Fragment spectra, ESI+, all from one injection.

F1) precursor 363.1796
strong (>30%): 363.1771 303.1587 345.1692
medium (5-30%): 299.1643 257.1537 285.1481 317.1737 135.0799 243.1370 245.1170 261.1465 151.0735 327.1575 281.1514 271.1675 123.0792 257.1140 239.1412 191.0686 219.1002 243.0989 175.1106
Mass differences fit H2O to 345.1692, CH2O2 to 317.1737, C2H4O2 to 303.1587, CH2O2 + H2O to 299.1643. Fragments with one fitting formula: 135.0799 C9H11O+. Observed at 10.5 min.

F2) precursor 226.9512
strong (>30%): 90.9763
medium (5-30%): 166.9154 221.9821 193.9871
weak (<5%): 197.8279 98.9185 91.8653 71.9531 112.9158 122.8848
Likely inorganic or metal-containing ion. Estimated probability 0.65. Observed at 0.7 min.

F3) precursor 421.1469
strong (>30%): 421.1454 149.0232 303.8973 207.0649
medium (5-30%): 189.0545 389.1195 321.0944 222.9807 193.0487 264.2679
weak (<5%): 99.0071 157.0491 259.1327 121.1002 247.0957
Tentative composition C19H26NaO9+. Another ion of the same compound would help confirm this. Estimated probability 0.70. Observed at 13.7 min.
Peak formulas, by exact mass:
99.0071 C4H3O3+
149.0232 C8H5O3+
157.0491 C7H9O4+
189.0545 C11H9O3+
193.0487 C10H9O4+
207.0649 C11H11O4+
321.0944 C14H18NaO7+
389.1195 C18H22NaO8+ (loss of CH4O)
421.1454 precursor

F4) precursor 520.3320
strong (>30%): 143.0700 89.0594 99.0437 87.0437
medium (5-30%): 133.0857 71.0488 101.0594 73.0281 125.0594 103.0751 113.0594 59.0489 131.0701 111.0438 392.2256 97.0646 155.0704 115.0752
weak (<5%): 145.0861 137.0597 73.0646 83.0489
Likely formula C22H46O12 ([M+NH4]+, ion C22H50NO12+). Estimated probability 0.80. Observed at 9.1 min.
Peak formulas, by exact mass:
59.0489 C3H7O+
71.0488 C4H7O+
73.0281 C3H5O2+
73.0646 C4H9O+
83.0489 C5H7O+
87.0437 C4H7O2+
89.0594 C4H9O2+
97.0646 C6H9O+
99.0437 C5H7O2+
101.0594 C5H9O2+
103.0751 C5H11O2+
111.0438 C6H7O2+
113.0594 C6H9O2+
115.0752 C6H11O2+
125.0594 C7H9O2+
131.0701 C6H11O3+
133.0857 C6H13O3+
137.0597 C8H9O2+
143.0700 C7H11O3+
145.0861 C7H13O3+
155.0704 C8H11O3+
Possible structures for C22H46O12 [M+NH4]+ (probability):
undecaethylene glycol, OCCOCCOCCOCCOCCOCCOCCOCCOCCOCCOCCO, p=0.10
other, p=0.90

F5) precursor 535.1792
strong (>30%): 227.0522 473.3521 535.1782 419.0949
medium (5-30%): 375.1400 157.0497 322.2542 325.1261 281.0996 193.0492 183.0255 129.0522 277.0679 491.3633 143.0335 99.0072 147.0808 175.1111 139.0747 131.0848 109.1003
Tentative composition C24H32NaO12+. Estimated probability 0.51. Observed at 12.0 min.
Peak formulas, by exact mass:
99.0072 C4H3O3+
109.1003 C8H13+
129.0522 C4H10NaO3+
131.0848 C10H11+
139.0747 C8H11O2+
143.0335 C6H7O4+
147.0808 C10H11O+
157.0497 C7H9O4+
175.1111 C12H15O+
183.0255 C6H8NaO5+
193.0492 C10H9O4+
227.0522 C8H12NaO6+
277.0679 C12H14NaO6+
281.0996 C12H18NaO6+
375.1400 C18H24NaO7+
419.0949 C18H20NaO10+
535.1782 precursor

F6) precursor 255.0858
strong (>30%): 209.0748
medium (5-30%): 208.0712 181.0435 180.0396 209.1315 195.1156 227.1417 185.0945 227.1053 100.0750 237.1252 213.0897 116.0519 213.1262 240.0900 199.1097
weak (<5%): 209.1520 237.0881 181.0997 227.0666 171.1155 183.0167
Tentative composition C12H15O6+. The call may need more than this one scan. Observed at 10.9 min.

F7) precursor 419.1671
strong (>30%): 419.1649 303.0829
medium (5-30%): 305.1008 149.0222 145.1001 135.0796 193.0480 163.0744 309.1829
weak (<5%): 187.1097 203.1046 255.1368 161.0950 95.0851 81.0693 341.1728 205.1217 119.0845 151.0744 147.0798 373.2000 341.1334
Tentative composition C20H28NaO8+. Estimated probability 0.82. Observed at 12.8 min.
Peak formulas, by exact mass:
81.0693 C6H9+
95.0851 C7H11+
119.0845 C9H11+
135.0796 C9H11O+
145.1001 C11H13+
147.0798 C10H11O+
149.0222 C8H5O3+
151.0744 C9H11O2+
161.0950 C11H13O+
163.0744 C10H11O2+
187.1097 C11H16NaO+
203.1046 C11H16NaO2+
205.1217 C13H17O2+
255.1368 C17H19O2+
303.0829 C14H16NaO6+
305.1008 C16H17O6+
419.1649 precursor

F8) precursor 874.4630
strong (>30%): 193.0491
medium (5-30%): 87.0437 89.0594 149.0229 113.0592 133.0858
Fragments with one fitting formula: 133.0858 C6H13O3+, 113.0592 C6H9O2+, 89.0594 C4H9O2+, 87.0437 C4H7O2+. Observed at 11.4 min.

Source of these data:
Source given for the study: environmental samples
MS platform: Q Exactive
Preparation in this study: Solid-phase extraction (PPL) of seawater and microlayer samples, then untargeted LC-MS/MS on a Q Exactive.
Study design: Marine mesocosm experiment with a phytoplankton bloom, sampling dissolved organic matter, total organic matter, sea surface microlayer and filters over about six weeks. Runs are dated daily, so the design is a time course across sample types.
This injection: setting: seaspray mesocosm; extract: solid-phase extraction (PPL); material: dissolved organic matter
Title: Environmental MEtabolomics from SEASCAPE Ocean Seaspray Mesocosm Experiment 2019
